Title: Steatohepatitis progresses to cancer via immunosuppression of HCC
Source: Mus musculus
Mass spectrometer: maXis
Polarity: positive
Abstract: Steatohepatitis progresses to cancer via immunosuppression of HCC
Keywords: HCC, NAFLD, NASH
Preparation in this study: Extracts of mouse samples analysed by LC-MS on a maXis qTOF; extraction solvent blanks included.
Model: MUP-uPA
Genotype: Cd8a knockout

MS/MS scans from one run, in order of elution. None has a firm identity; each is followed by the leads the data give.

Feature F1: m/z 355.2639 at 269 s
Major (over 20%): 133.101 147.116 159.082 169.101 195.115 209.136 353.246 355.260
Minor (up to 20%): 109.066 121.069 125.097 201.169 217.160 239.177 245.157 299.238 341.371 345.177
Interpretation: Formula candidates: C24H35O2+ (60% of fragment height). Assuming C24H35O2+: fragment formulas: 299.238 C21H31O+, 245.157 C16H21O2+, 217.160 C15H21O+, 209.136 C16H17+, 169.101 C13H13+, 159.082 C11H11O+, 147.116 C11H15+, 133.101 C10H13+, 125.097 C8H13O+, 109.066 C7H9O+.

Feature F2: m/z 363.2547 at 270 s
Major (over 20%): 159.118 [C12H15+] 207.144 253.196 [C19H25+] 299.236 [C21H31O+ (CH2O2 + H2O lost)] 327.236 [C22H31O2+ (2 H2O lost)] 328.234 343.227 345.248 [C22H33O3+ (H2O lost)] 363.257 [precursor]
Minor (up to 20%): 133.100 [C10H13+] 161.137 181.106 271.213 272.213 281.233 291.215 [C22H27+ (H8O4 lost)] 325.220 346.247
Interpretation: Ion C22H35O4+, likely [M+H]+ of C22H34O4; structure open. Class: Steroids and steroid derivatives.
Candidates, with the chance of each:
- CC1C(=O)OC2CC3C4CCC5CC(O)C(O)CC5(C)C4CCC3(C)C21 as [M+H]+: 7%
- Dinorhyocholic acid, CC(C(=O)O)C1CCC2C3C(O)C(O)C4CC(O)CCC4(C)C3CCC12C as [M+H-H2O]+: 7%
- not listed: 86%

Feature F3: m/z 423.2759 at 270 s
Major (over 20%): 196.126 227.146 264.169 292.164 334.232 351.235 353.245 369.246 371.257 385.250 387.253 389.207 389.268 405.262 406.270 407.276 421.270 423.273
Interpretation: Formula candidates: C22H40NaO6+ (87% of fragment height). Losses from the precursor: 2 H2O to 387.253, 3 H2O to 369.246.

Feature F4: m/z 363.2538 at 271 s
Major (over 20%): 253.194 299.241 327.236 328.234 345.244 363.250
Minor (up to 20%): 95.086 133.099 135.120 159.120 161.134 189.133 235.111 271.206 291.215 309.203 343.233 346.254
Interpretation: Formula candidates: C22H35O4+ (59% of fragment height). Assuming C22H35O4+: main product ions: 345.244 C22H33O3+, 327.236 C22H31O2+, 299.241 C21H31O+, 291.215 C22H27+, 271.206 C19H27O+, 253.194 C19H25+, 161.134 C12H17+, 159.120 C12H15+, 95.086 C7H11+. Losses from the precursor: H2O to 345.244, 2 H2O to 327.236, CH2O2 + H2O to 299.241.

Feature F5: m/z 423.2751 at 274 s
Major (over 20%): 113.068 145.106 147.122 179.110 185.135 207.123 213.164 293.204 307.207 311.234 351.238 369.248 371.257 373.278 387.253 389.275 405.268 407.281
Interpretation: Ion formula probably C24H39O6+.

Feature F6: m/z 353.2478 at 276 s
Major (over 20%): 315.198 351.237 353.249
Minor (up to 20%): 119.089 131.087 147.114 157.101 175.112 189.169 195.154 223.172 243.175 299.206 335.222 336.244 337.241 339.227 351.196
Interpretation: Ion formula probably C24H33O2+. A better scan would help confirm this.

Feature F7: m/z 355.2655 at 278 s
Major (over 20%): 353.250 355.268 [precursor]
Minor (up to 20%): 81.072 [C6H9+] 93.068 119.086 [C9H11+] 133.103 [C10H13+] 135.083 [C9H11O+] 157.103 [C12H13+] 159.118 [C12H15+] 183.118 [C14H15+] 209.131 [C16H17+] 211.147 [C16H19+] 213.165 [C16H21+] 245.161 247.171 [C16H23O2+] 253.149 255.209 301.220 [C20H29O2+ (C4H6 lost)]
Interpretation: The ion is C24H35O2+. A better scan would help confirm this.

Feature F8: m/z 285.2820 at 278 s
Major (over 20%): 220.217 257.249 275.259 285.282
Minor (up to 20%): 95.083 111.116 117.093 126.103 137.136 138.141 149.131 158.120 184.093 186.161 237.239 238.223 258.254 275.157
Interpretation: Ion formula probably C18H37O2+. A better scan would help confirm this.

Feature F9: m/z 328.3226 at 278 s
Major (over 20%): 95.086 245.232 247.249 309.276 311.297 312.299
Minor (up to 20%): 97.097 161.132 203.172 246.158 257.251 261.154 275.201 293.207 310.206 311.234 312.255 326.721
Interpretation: Ion formula probably C20H42NO2+. Much of the strong signal is not assigned to this ion.

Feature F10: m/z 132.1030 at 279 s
Major (over 20%): 86.096 [C5H12N+ (CH2O2 lost)] 132.103 [precursor]
Minor (up to 20%): 114.094
Interpretation: Ion C6H14NO2+, likely [M+H]+ of C6H13NO2; structure open. A better scan would help confirm this.
Candidates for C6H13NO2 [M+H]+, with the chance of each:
- Isoleucine, CCC(C)C(N)C(=O)O: 27%
- Leucine, CC(C)CC(N)C(=O)O: 5%
- (2-amino-3-methylbutan-2-yl) formate, CC(C)C(C)(N)OC=O: 4%
- not listed: 64%

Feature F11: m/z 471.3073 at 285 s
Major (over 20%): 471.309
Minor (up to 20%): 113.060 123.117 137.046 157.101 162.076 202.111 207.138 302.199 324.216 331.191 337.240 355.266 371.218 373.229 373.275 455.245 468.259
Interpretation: Ion formula probably C29H43O5+. A better scan would help confirm this.

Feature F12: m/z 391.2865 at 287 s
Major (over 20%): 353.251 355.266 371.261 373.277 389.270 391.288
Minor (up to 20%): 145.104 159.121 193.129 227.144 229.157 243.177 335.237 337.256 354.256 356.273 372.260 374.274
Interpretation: The ion is C24H39O4+.

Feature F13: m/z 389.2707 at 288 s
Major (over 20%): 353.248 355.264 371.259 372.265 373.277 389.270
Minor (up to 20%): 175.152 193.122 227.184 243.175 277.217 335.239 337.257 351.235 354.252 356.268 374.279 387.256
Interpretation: The ion is C24H37O4+.

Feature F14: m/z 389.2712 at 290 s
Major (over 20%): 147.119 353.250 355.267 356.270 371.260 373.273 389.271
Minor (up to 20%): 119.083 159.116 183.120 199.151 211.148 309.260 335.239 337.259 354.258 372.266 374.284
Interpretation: The ion is C24H37O4+. May be an in-source fragment.

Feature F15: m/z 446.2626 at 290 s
Major (over 20%): 446.264 [precursor]
Minor (up to 20%): 86.097 [C5H12N+] 109.104 169.101 188.081 236.127 239.162 282.190 [C19H24NO+] 301.188 312.179 337.248 337.302 349.211 354.243 371.218 [C21H32NaO4+ (CH5N3O lost)] 393.222 444.206 444.243
Interpretation: Ion C22H37N3NaO5+, likely [M+Na]+ of C22H37N3O5; structure open. Another ion of the same compound would help confirm this.

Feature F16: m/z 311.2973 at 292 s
Major (over 20%): 109.103 [C8H13+] 247.244 [C18H31+ (C2H8O2 lost)] 265.255 [C18H33O+ (C2H6O lost)] 311.298 [precursor]
Minor (up to 20%): 83.086 [C6H11+] 95.085 [C7H11+] 111.082 [C7H11O+] 111.116 [C8H15+] 121.101 [C9H13+] 123.118 [C9H15+] 137.136 139.116 149.133 [C11H17+] 245.227 [C18H29+ (C2H10O2 lost)] 248.243 264.237 266.262 309.282
Interpretation: Tentatively the lipid FA 18:1 ethyl ester (C20H38O2, [M+H]+).

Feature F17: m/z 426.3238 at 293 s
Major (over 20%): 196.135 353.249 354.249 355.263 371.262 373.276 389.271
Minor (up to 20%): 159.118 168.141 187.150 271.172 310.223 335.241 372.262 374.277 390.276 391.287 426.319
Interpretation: The ion is C24H44NO5+. Much of the strong signal is not assigned to this ion.

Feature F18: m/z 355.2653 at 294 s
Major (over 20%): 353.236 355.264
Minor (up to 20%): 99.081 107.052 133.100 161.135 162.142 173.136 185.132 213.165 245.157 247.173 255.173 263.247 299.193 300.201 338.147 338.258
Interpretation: The ion is C24H35O2+. A better scan would help confirm this.

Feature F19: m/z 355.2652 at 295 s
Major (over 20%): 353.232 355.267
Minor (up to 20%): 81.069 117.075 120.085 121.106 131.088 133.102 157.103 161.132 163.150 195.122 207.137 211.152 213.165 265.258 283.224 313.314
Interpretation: The ion is C24H35O2+. A better scan would help confirm this.

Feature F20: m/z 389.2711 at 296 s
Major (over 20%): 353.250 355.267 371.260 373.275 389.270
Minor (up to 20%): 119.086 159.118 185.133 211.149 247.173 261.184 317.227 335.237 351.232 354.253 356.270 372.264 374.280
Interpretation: The ion is C24H37O4+. May be an in-source fragment.

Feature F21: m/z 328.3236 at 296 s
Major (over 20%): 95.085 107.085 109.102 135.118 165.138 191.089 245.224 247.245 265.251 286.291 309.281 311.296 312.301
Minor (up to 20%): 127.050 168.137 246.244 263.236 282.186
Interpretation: Ion formula probably C20H42NO2+.

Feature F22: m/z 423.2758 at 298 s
Major (over 20%): 351.231 [C24H31O2+ (H8O4 lost)] 353.251 371.260 373.275 387.256 [C24H35O4+ (2 H2O lost)]
Minor (up to 20%): 185.134 [C14H17+] 245.154 [C16H21O2+] 277.221 [C18H29O2+] 333.223 [C24H29O+ (H10O5 lost)] 352.234 355.263 369.244 [C24H33O3+ (3 H2O lost)] 388.259 389.273 403.253 405.265 [C24H37O5+ (H2O lost)] 407.280 421.249
Interpretation: Ion C24H39O6+, likely [M+H]+ of C24H38O6; structure open. Class: Steroids and steroid derivatives.
Candidates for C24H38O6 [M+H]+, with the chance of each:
- CC(CCC(=O)O)C1CCC2C3C(OO)C=C4CC(O)CCC4(C)C3CC(O)C12C: 4%
- CC(CCC(=O)O)C1CCC2C3C(O)CC4CC(O)CCC4(C)C3C(=O)C(O)C12C: 4%
- CC(CCC(=O)O)C1CCC2C3C(O)C(=O)C4CC(O)CCC4(C)C3CC(O)C12C: 3%
- not listed: 89%

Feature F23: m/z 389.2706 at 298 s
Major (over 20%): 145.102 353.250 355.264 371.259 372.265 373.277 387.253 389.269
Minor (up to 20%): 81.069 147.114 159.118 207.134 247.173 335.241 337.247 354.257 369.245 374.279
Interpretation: The ion is C24H37O4+.

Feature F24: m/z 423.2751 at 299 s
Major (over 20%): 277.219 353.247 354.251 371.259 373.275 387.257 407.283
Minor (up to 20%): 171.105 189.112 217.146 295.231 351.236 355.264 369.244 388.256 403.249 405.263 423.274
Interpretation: Ion formula probably C24H39O6+.

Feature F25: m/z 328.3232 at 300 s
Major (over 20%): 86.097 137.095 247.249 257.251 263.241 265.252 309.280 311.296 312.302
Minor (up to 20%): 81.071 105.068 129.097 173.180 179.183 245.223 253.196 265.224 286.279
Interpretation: Ion formula probably C20H42NO2+.
